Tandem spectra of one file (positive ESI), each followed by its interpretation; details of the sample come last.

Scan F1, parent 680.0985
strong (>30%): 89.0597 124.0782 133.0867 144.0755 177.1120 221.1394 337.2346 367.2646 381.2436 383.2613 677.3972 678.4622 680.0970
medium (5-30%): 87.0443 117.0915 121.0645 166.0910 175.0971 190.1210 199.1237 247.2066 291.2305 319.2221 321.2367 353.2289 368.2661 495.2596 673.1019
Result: Fragments with one fitting formula: 144.0755 C5H10N3O2+, 133.0867 C6H13O3+, 117.0915 C6H13O2+, 89.0597 C4H9O2+, 87.0443 C4H7O2+. It comes off at 369 s.

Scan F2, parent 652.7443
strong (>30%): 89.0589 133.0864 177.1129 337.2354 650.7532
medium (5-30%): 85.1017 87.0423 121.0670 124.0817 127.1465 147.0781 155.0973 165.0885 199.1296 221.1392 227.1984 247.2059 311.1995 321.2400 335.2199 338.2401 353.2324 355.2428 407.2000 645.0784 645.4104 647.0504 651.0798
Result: Fragments with one fitting formula: 133.0864 C6H13O3+, 89.0589 C4H9O2+, 85.1017 C6H13+. It comes off at 369 s.

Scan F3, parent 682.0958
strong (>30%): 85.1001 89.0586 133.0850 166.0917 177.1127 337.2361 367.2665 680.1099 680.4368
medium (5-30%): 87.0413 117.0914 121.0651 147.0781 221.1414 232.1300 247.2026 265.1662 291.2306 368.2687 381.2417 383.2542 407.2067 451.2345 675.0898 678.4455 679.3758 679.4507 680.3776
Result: Fragments with one fitting formula: 121.0651 C8H9O+, 117.0914 C6H13O2+, 89.0586 C4H9O2+, 85.1001 C6H13+. It comes off at 369 s.

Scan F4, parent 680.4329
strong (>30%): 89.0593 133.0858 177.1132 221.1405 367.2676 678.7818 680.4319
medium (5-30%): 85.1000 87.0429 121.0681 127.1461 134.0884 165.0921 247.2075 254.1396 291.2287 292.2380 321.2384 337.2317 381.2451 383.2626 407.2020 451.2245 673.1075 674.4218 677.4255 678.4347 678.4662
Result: Fragments with one fitting formula: 89.0593 C4H9O2+, 87.0429 C4H7O2+, 85.1000 C6H13+. It comes off at 369 s.

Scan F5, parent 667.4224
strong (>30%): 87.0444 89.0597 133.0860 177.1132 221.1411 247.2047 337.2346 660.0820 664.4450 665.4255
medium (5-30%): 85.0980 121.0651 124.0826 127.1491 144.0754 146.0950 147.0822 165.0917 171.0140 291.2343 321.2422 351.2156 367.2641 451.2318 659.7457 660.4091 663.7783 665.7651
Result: Fragments with one fitting formula: 165.0917 C10H13O2+, 144.0754 C5H10N3O2+, 133.0860 C6H13O3+, 121.0651 C8H9O+, 89.0597 C4H9O2+, 87.0444 C4H7O2+. It comes off at 370 s.

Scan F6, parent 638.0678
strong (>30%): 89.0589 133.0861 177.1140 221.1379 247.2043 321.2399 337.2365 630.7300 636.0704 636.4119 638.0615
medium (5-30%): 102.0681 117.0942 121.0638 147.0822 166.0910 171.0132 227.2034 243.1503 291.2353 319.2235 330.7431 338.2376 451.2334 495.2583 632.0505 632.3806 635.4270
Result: Fragments with one fitting formula: 133.0861 C6H13O3+, 89.0589 C4H9O2+. It comes off at 370 s.

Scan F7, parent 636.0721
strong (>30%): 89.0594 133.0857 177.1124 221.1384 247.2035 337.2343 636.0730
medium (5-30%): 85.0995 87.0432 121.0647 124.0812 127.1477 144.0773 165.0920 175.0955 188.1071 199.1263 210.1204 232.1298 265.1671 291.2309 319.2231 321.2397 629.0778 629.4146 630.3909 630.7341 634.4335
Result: Fragments with one fitting formula: 127.1477 C9H19+, 89.0594 C4H9O2+, 87.0432 C4H7O2+. It comes off at 370 s.

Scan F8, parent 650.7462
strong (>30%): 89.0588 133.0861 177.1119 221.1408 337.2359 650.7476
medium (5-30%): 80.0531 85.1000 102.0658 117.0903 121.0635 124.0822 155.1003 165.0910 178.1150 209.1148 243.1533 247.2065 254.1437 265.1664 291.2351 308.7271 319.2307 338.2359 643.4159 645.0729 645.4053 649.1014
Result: Fragments with one fitting formula: 133.0861 C6H13O3+, 89.0588 C4H9O2+, 85.1000 C6H13+. It comes off at 370 s.

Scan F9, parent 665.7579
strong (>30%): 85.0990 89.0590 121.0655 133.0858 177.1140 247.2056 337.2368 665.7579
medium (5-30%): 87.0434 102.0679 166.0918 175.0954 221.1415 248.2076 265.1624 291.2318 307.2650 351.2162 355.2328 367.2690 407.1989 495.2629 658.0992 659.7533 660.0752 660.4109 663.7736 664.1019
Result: Fragments with one fitting formula: 121.0655 C8H9O+, 89.0590 C4H9O2+, 87.0434 C4H7O2+. It comes off at 371 s.

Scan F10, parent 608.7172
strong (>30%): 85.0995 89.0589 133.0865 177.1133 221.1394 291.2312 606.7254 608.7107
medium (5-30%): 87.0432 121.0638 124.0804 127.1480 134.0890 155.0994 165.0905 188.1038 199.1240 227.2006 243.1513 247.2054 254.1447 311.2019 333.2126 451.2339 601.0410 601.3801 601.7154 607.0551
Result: Fragments with one fitting formula: 133.0865 C6H13O3+, 127.1480 C9H19+, 89.0589 C4H9O2+, 87.0432 C4H7O2+. It comes off at 371 s.

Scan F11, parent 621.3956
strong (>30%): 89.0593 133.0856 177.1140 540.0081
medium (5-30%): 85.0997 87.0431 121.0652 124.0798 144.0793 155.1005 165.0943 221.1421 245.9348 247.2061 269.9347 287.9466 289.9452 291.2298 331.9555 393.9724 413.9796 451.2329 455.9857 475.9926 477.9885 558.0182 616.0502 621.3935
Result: Fragments with one fitting formula: 121.0652 C8H9O+, 89.0593 C4H9O2+, 87.0431 C4H7O2+. It comes off at 371 s.

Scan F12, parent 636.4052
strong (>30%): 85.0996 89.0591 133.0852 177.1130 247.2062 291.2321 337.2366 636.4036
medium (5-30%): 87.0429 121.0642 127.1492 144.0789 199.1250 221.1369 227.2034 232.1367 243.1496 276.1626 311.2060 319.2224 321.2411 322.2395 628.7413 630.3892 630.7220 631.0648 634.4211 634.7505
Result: Fragments with one fitting formula: 89.0591 C4H9O2+, 87.0429 C4H7O2+. It comes off at 371 s.

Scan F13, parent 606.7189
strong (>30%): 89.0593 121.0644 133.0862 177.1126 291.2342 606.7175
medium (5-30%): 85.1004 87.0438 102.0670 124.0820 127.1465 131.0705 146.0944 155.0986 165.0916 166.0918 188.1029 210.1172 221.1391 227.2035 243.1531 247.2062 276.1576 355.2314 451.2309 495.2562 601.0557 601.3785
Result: Fragments with one fitting formula: 165.0916 C10H13O2+, 133.0862 C6H13O3+, 131.0705 C6H11O3+, 89.0593 C4H9O2+, 87.0438 C4H7O2+, 85.1004 C6H13+. It comes off at 371 s.

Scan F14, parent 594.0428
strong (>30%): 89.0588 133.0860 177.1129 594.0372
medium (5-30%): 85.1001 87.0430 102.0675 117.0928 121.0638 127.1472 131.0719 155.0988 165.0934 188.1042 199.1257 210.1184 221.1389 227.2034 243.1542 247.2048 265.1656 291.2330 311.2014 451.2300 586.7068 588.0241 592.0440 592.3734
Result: Fragments with one fitting formula: 133.0860 C6H13O3+, 127.1472 C9H19+, 89.0588 C4H9O2+, 87.0430 C4H7O2+, 85.1001 C6H13+. It comes off at 372 s.

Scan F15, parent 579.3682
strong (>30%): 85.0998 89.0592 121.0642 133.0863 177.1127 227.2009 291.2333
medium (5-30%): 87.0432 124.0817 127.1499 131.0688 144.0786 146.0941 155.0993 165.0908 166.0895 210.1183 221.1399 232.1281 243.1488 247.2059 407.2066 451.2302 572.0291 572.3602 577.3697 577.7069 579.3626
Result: Fragments with one fitting formula: 133.0863 C6H13O3+, 89.0592 C4H9O2+, 87.0432 C4H7O2+. It comes off at 372 s.

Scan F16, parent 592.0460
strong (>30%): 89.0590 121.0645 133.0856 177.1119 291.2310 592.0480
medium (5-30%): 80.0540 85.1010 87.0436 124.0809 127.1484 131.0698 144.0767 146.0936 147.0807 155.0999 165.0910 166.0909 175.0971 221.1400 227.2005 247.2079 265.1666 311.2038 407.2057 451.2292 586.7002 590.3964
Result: Fragments with one fitting formula: 127.1484 C9H19+, 89.0590 C4H9O2+, 87.0436 C4H7O2+, 85.1010 C6H13+. It comes off at 372 s.

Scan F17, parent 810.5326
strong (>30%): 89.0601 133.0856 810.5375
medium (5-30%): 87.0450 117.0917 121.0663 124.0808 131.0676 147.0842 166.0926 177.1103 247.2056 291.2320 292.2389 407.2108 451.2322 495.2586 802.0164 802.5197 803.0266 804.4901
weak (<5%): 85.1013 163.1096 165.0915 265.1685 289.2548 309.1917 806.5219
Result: Fragments with one fitting formula: 165.0915 C10H13O2+, 117.0917 C6H13O2+, 89.0601 C4H9O2+, 85.1013 C6H13+. It comes off at 372 s.

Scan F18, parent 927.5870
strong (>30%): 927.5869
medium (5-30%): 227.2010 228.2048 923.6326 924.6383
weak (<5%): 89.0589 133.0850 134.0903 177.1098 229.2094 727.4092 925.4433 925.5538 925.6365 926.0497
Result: Ion formula probably C44H88NaO18+. This scan alone may not settle the call. It comes off at 373 s.

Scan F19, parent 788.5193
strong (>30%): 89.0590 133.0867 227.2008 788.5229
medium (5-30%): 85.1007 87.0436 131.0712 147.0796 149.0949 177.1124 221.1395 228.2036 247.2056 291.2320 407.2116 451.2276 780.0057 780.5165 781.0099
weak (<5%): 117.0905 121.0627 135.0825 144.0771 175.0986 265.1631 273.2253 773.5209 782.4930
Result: Fragments with one fitting formula: 89.0590 C4H9O2+, 87.0436 C4H7O2+, 85.1007 C6H13+. It comes off at 373 s.

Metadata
Organism or sample type: Homo sapiens
Mass spectrometer: maXis
Study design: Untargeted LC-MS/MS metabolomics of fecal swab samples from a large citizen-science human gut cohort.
Clinical group: healthy
Material: feces
Extract: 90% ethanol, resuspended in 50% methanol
Data set: AmericanGut3K dataset
